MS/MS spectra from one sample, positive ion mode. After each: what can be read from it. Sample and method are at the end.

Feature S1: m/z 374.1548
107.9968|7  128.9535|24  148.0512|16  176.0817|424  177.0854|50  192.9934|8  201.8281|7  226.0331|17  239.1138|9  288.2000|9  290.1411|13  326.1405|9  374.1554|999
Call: [M+H]+ of C19H22ClN5O; a weak lead is Trazodone, O=c1n(CCCN2CCN(c3cccc(Cl)c3)CC2)nc2ccccn12 or something close to it. The selected precursor is its M+2 isotope peak. Eluted at 3.9 min.

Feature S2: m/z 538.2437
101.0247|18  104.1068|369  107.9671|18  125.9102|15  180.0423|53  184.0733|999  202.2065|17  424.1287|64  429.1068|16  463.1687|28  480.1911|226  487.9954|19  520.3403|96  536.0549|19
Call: Fragments with one fitting formula: 104.1068 C5H14NO+. Eluted at 4.0 min.

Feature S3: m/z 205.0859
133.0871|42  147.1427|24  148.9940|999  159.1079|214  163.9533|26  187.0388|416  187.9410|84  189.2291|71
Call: Best ion formula, uncertain: C12H13O3+. A better scan would help confirm this. Much of the strong signal is not assigned to this ion. Eluted at 4.1 min.

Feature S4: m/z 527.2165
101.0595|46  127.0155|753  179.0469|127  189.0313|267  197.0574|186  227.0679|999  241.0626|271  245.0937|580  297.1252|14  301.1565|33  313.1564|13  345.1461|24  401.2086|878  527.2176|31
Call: C22H41O10P2+; most likely C22H40O10P2 as [M+H]+. No structure assigned. Eluted at 4.4 min.
Chance of each structure for C22H40O10P2 [M+H]+: 0.14 COP(=O)(OC)OCC(CO)(CO)COP(=O)(OC)Oc1ccc(C(C)(C)C)cc1C(C)(C)C (in silico) | 0.86 none of these
Fragment ions: 527.2176 precursor | 401.2086 C20H34O6P+ (C2H7O4P lost) | 245.0937 C11H18O4P+ | 241.0626 C11H14O4P+ | 227.0679 C7H16O6P+ | 197.0574 C6H14O5P+ | 189.0313 C7H10O4P+ | 179.0469 C6H12O4P+ | 127.0155 C2H8O4P+ | 101.0595 C5H9O2+

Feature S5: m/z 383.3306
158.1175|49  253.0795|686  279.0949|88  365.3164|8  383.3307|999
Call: Best ion formula, uncertain: C27H43O+. A better scan would help confirm this. Eluted at 3.9 min.

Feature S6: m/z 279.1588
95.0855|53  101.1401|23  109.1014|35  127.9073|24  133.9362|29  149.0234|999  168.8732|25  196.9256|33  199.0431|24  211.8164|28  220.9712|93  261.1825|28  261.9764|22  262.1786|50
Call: C16H23O4+; most likely C16H22O4 as [M+H]+. No structure assigned. Class: Benzene and substituted derivatives. Eluted at 4.2 min.
Chance of each structure for C16H22O4 [M+H]+: 0.30 Dibutyl phthalate, CCCCOC(=O)c1ccccc1C(=O)OCCCC | 0.11 Diisobutyl phthalate, CC(C)COC(=O)c1ccccc1C(=O)OCC(C)C | 0.08 MEHP, CCCCC(CC)COC(=O)c1ccccc1C(=O)O | 0.05 Octyl hydrogen phthalate, CCCCCCCCOC(=O)c1ccccc1C(=O)O | 0.46 none of these
Fragment ions: 149.0234 C8H5O3+ (C8H18O lost) | 95.0855 C7H11+ (C9H12O4 lost)

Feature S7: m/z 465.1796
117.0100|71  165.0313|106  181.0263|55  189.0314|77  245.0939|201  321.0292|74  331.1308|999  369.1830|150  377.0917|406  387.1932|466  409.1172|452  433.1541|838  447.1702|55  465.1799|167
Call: Neutral losses: CH4O to 433.1541, C4H8 to 409.1172. Ranked ion formulas (unconfirmed): C20H35O8P2+, score 0.53. Top candidate: [M+H]+ of C20H34O8P2. If C20H35O8P2+: fragment formulas: 447.1702 C20H33O7P2+, 433.1541 C19H31O7P2+, 409.1172 C16H27O8P2+, 377.0917 C15H23O7P2+, 369.1830 C19H30O5P+, 321.0292 C11H15O7P2+, 245.0939 C11H18O4P+, 189.0314 C7H10O4P+, 181.0263 C5H10O5P+, 165.0313 C5H10O4P+. Eluted at 4.4 min.

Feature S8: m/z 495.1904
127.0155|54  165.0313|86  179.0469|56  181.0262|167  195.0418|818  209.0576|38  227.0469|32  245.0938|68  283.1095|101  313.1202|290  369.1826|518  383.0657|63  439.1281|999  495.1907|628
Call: Neutral losses: C4H8 to 439.1281. Ranked ion formulas (unconfirmed): C21H37O9P2+, score 0.78. Top candidate: [M+H]+ of C21H36O9P2. If C21H37O9P2+: fragments: 439.1281 C17H29O9P2+, 383.0657 C13H21O9P2+, 369.1826 C19H30O5P+, 313.1202 C15H22O5P+, 283.1095 C14H20O4P+, 245.0938 C11H18O4P+, 195.0418 C6H12O5P+, 181.0262 C5H10O5P+, 179.0469 C6H12O4P+, 165.0313 C5H10O4P+, 127.0155 C2H8O4P+. Eluted at 4.5 min.

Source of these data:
MS platform: LTQ Velos ETD
Run type: pooled QC
Method: LC-MS/MS lipidomics positive mode
Data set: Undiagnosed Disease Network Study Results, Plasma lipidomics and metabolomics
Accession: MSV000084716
